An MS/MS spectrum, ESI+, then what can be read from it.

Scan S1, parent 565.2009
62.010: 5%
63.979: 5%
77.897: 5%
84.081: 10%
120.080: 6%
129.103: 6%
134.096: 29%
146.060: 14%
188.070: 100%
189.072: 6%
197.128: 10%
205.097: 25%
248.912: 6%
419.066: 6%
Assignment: Low-mass fragments fit 134.096 C9H12N+, 129.103 C6H13N2O+, 120.080 C8H10N+, 84.081 C5H10N+. RT 0.9 min.

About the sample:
Source given for the study: C57BL/6N
Instrument: Q Exactive
Preparation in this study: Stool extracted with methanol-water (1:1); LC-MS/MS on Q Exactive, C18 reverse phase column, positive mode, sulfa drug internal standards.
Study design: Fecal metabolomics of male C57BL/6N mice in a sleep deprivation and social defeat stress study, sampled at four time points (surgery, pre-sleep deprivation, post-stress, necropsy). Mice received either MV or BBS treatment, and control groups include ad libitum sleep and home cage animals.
Time: pre sleep deprivation
Extract: methanol-water (1:1)
Latitude and longitude as deposited: 42.06 N, 87.67 W
Method: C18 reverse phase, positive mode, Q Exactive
Material: control food
Data set: ONR Primary - Stool
Repository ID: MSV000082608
